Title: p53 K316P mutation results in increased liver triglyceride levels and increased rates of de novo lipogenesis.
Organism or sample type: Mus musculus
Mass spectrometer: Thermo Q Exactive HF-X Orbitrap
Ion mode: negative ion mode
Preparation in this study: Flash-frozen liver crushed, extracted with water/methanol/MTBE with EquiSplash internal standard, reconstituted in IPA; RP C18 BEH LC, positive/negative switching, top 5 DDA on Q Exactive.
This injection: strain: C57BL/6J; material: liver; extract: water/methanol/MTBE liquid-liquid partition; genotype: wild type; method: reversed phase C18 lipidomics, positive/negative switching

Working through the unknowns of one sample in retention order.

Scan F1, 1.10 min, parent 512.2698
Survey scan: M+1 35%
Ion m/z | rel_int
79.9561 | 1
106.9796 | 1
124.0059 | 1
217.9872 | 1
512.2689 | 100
C26H42NO7S-; most likely C26H43NO7S as [M-H]-. No structure assigned.

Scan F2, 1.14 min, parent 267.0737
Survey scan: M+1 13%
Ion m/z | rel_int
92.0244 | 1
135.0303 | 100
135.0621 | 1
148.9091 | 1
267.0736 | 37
C10H11N4O5-; most likely C10H12N4O5 as [M-H]-. No structure assigned.
Possible structures for C10H12N4O5 [M-H]- (probability): Inosine, O=c1nc[nH]c2c1ncn2C1OC(CO)C(O)C1O, p=0.14; Allopurinol riboside, OCC1OC(n2ncc3c(O)ncnc32)C(O)C1O, p=0.08; O=c1nc2[nH]ncc2cn1C1OC(CO)C(O)C1O, p=0.03; 2-(6-hydroxypurin-9-yl)oxane-3,4,5-triol, Oc1ncnc2c1ncn2C1OCC(O)C(O)C1O, p=0.03; other, p=0.72
Fragment ions: 267.0736 precursor; 135.0303 C4H7O5-

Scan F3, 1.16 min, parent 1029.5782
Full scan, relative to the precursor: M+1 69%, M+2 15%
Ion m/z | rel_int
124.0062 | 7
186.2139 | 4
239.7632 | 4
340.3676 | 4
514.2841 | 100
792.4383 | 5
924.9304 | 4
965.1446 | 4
Best ion formula, uncertain: C52H89N2O14S2-. Another ion of the same compound would help confirm this.
Fragment ions: 792.4383 C42H66NO11S-

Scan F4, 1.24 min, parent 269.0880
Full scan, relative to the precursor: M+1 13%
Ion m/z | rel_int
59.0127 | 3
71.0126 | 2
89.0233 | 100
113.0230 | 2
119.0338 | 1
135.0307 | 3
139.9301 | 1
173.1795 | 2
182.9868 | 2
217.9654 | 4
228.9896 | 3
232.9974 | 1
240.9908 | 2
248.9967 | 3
Best ion formula, uncertain: C9H17O9-. This scan alone may not settle the call.

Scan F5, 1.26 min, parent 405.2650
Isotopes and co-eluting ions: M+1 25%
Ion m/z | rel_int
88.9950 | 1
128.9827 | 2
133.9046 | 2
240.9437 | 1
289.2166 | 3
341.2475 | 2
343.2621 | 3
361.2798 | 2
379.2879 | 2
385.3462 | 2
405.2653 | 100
The ion is C24H37O5-.

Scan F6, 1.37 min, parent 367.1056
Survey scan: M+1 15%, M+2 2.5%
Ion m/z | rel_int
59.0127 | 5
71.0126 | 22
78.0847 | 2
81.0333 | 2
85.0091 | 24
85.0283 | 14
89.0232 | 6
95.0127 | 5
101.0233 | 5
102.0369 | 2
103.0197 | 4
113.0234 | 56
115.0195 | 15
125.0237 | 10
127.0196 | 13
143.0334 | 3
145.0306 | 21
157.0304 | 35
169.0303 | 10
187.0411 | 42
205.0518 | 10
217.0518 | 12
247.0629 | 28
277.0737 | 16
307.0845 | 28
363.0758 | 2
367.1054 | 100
Precursor loses C2H4O2 to 307.0845. Candidate ion formulas, none certain: C18H15N4O5- 0.14. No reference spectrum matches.

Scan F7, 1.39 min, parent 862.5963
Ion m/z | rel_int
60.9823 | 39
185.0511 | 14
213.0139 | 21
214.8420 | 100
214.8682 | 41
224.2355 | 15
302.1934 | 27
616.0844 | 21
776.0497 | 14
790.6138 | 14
Best ion formula, uncertain: C49H85NO9P-. This scan alone may not settle the call. Some main peaks are unassigned, so the spectrum may be mixed. The spectrum may be mixed.

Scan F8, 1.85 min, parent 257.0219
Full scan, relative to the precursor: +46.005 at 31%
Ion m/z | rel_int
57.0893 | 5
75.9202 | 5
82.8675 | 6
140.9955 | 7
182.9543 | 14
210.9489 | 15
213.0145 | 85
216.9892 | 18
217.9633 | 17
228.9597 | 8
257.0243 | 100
Likely nickel adduct ion: NiC6H16N2O3Cl-.
